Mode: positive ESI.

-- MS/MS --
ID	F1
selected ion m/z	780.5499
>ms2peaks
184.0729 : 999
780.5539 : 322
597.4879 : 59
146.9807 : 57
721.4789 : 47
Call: Tentative composition C42H80NNaO8P+. Class: Glycerophospholipids. RT = 10.1 min.
Assigned peaks: 146.9807 C2H5NaO4P+; 721.4789 C39H71NaO8P+ (loss of C3H9N); 780.5539 precursor

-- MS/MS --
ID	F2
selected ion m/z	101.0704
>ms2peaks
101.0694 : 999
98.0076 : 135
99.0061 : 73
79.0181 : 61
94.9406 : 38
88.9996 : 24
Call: Tentative composition C4H9N2O+. A better scan would help confirm this. RT = 10.1 min

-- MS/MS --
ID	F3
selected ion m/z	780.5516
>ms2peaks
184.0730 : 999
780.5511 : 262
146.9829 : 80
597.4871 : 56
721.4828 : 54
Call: Tentative composition C42H80NNaO8P+. Class: Glycerophospholipids. RT = 10.2 min.
Assigned peaks: 146.9829 C4H4O4P+

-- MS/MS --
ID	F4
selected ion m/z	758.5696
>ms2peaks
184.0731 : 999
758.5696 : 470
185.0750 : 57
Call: A weak lead: PC 34:2, C42H80NO8P, [M+H]+. RT = 9.6 min.
Assigned peaks: 184.0731 C5H15NO4P+; 758.5696 precursor

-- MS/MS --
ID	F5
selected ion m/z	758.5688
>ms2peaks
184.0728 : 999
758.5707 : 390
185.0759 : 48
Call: A weak lead: PC 34:2, C42H80NO8P, [M+H]+. RT = 9.3 min.
Assigned peaks: 184.0728 C5H15NO4P+; 758.5707 precursor

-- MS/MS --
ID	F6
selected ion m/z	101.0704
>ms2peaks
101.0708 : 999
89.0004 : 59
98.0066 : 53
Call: Tentative composition C4H9N2O+. A better scan would help confirm this. RT = 10.1 min

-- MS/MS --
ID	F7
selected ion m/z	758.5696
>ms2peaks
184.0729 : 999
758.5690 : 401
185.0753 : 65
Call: A weak lead: PC 34:2, C42H80NO8P, [M+H]+. RT = 9.5 min.
Assigned peaks: 184.0729 C5H15NO4P+; 758.5690 precursor

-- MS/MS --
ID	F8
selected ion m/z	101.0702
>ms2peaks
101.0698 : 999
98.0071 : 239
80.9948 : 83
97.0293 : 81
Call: Tentative composition C4H9N2O+. RT = 9.6 min

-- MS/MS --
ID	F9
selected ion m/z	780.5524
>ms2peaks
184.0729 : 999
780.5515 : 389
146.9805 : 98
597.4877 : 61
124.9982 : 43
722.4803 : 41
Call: Tentative composition C42H80NNaO8P+. Class: Glycerophospholipids. RT = 10.1 min.
Assigned peaks: 146.9805 C2H5NaO4P+; 780.5515 precursor

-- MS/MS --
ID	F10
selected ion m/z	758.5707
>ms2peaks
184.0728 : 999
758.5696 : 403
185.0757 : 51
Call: A weak lead: PC 34:2, C42H80NO8P, [M+H]+. RT = 9.6 min.
Assigned peaks: 184.0728 C5H15NO4P+; 758.5696 precursor

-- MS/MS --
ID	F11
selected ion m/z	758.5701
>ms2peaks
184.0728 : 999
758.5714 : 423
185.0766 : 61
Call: A weak lead: PC 34:2, C42H80NO8P, [M+H]+. RT = 9.6 min.
Assigned peaks: 184.0728 C5H15NO4P+; 758.5714 precursor

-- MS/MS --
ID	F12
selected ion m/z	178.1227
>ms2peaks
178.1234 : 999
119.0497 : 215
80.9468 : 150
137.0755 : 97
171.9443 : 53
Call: Tentative composition C11H16NO+. RT = 9.7 min

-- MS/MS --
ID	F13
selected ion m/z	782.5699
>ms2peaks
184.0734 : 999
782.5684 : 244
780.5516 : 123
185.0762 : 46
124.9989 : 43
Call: Tentative composition C44H81NO8P+. Class: Glycerophospholipids. RT = 9.1 min.
Assigned peaks: 124.9989 C2H6O4P+; 184.0734 C5H15NO4P+; 782.5684 precursor

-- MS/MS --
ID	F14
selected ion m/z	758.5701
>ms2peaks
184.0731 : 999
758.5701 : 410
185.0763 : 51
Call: A weak lead: PC 34:2, C42H80NO8P, [M+H]+. RT = 9.6 min.
Assigned peaks: 184.0731 C5H15NO4P+; 758.5701 precursor

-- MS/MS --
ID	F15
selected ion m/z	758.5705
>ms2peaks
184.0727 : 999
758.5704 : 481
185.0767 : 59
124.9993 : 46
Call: A weak lead: PC 34:2, C42H80NO8P, [M+H]+. RT = 9.1 min.
Assigned peaks: 124.9993 C2H6O4P+; 184.0727 C5H15NO4P+; 758.5704 precursor

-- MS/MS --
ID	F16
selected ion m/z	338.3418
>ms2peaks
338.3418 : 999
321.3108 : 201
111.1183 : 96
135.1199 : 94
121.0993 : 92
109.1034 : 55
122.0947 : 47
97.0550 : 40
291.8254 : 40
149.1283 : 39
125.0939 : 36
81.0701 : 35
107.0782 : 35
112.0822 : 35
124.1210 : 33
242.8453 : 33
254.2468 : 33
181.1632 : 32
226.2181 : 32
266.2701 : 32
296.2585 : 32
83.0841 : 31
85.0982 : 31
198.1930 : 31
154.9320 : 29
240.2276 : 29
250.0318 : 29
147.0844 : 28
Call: Tentative composition C22H44NO+. RT = 9.3 min

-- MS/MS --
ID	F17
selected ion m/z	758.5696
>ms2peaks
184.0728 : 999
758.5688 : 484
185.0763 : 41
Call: A weak lead: PC 34:2, C42H80NO8P, [M+H]+. RT = 9.4 min.
Assigned peaks: 184.0728 C5H15NO4P+; 758.5688 precursor

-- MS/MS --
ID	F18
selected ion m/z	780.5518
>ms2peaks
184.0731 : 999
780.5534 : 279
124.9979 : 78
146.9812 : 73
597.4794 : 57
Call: Tentative composition C42H80NNaO8P+. Class: Glycerophospholipids. RT = 10.2 min.
Assigned peaks: 146.9812 C2H5NaO4P+; 780.5534 precursor

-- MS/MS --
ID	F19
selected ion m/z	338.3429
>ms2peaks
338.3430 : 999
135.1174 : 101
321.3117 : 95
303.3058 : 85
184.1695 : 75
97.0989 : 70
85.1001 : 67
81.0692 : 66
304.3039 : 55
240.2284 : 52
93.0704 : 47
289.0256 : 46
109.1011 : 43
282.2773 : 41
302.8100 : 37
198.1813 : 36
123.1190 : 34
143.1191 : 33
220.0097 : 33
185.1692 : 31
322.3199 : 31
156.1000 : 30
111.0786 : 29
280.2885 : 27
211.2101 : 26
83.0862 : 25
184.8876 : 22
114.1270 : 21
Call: Probably FA 22:1 amide, C22H43NO, as [M+H]+. RT = 9.3 min

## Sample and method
Organism or sample type: Mus musculus
MS platform: maXis
Data set: CalTech murine model autism study
Keywords: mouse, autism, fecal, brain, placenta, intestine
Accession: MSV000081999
